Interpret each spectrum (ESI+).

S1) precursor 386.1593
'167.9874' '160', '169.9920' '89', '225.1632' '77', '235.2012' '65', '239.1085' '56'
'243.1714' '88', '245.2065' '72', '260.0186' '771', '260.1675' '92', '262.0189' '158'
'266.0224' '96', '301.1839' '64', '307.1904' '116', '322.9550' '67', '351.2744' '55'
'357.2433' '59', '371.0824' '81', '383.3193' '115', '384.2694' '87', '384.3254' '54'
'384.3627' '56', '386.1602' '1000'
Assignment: Best ion formula, uncertain: C21H24NO6+. tR 8.3 min.

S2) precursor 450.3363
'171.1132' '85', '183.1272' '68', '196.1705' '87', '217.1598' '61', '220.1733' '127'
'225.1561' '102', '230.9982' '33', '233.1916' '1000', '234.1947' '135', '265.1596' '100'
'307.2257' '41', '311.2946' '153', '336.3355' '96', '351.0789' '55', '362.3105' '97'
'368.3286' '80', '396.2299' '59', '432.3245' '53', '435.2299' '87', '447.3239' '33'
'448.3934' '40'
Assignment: Best ion formula, uncertain: C30H44NO2+. This ion alone may not settle the call. tR 8.7 min.

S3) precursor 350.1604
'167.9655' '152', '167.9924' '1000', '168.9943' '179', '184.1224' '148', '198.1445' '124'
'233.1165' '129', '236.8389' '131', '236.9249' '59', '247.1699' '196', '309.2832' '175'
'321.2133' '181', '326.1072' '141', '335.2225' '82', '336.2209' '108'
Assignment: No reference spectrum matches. Candidate ion formulas, none certain: C18H24NO6+ 0.13. tR 8.7 min.

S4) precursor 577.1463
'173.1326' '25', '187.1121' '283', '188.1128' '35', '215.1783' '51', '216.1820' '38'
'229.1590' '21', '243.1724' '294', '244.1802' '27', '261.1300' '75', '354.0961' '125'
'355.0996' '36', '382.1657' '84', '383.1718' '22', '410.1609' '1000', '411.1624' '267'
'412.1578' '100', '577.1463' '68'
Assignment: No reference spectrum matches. Candidate ion formulas, none certain: C24H30N2NaO11S+ 0.16. tR 10.2 min.

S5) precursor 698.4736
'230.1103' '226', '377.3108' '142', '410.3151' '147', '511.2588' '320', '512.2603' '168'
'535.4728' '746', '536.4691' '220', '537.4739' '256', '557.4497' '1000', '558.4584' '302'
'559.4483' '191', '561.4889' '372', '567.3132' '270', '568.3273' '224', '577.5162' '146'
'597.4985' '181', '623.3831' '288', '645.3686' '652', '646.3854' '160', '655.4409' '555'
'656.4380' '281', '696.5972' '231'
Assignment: Best ion formula, uncertain: C38H69NO8P+. tR 10.8 min.

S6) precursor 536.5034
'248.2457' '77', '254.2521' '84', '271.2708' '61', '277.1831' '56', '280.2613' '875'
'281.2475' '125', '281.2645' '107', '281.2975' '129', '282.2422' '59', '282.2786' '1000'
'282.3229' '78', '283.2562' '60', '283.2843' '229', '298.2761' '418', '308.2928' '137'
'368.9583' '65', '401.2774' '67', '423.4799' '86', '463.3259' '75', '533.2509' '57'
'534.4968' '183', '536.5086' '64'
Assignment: Likely the lipid Cer 34:2;O2 (C34H65NO3, [M+H]+). tR 11.3 min.

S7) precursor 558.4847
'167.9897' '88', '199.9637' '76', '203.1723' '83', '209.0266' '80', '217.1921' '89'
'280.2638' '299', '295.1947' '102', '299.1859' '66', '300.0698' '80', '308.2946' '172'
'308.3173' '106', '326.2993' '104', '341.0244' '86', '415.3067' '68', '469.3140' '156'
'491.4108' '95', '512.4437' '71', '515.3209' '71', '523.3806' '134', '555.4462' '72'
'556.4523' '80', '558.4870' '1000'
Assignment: The ion is C34H65NNaO3+. This ion alone may not settle the call. tR 11.3 min.

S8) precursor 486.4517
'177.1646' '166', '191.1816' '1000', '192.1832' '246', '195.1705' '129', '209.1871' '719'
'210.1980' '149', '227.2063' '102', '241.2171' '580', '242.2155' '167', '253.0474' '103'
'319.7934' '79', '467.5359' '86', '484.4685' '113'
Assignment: Fragment formulas: 241.2171 C15H29O2+, 177.1646 C13H21+. The ion is C29H60NO4+. Some main peaks are unassigned, so the spectrum may be mixed. tR 11.3 min.

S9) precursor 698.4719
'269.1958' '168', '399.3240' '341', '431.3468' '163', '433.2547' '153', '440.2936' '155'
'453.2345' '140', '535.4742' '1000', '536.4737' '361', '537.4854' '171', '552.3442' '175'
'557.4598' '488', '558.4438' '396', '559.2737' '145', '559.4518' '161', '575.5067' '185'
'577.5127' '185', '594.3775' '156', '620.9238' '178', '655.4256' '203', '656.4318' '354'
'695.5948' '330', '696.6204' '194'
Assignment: Best ion formula, uncertain: C36H70NNaO8P+. Class: Glycerophospholipids. Estimated probability 0.81. tR 11.4 min.

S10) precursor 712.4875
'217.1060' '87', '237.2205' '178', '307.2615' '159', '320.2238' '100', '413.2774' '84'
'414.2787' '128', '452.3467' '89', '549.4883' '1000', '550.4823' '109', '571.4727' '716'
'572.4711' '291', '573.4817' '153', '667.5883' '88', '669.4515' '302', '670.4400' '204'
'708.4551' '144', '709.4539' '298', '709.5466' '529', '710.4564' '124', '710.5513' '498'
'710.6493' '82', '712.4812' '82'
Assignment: C37H72NNaO8P+; most likely C37H72NO8P as [M+Na]+. No structure assigned. Estimated probability 0.71. tR 12.0 min.

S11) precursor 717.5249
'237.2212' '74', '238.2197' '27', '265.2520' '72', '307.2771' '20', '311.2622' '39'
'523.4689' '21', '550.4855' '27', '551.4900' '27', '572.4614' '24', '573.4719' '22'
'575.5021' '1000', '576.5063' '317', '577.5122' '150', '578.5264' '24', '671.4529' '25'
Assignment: Best ion formula, uncertain: C39H75NO8P+. What was isolated is the M+1 isotope of that ion. Estimated probability 0.80. tR 12.1 min.

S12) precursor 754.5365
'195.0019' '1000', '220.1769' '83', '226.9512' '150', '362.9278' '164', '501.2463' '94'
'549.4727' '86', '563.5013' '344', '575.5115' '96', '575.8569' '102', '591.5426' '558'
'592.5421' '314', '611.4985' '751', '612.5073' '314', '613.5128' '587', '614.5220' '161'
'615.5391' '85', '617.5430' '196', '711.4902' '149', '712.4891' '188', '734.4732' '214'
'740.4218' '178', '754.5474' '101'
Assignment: Fragment formulas: 712.4891 C39H71NO8P+, 611.4985 C33H72O7P+, 563.5013 C36H67O4+. Best ion formula, uncertain: C42H77NO8P+. tR 12.1 min.

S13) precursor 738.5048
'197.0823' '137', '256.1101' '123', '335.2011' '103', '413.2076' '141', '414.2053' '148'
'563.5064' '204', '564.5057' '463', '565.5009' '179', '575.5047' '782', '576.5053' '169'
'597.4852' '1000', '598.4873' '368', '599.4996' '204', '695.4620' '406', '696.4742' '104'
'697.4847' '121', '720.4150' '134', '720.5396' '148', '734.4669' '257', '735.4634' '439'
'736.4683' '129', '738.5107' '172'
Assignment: Best ion formula, uncertain: C39H74NNaO8P+. This scan alone may not settle the call. Estimated probability 0.69. tR 12.2 min.

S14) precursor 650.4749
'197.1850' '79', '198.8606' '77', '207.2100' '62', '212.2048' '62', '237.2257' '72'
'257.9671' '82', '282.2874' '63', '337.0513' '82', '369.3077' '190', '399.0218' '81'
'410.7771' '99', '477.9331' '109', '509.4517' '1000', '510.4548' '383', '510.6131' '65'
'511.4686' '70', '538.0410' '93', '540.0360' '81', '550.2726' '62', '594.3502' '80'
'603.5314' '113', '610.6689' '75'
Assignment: The ion is C34H69NO8P+. tR 12.2 min.

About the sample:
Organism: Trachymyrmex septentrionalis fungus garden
Mass spectrometer: maXis
Method: C18 reversed phase, ESI, maXis Q-TOF
Material: fungus garden
Extract: dichloromethane/methanol
Study: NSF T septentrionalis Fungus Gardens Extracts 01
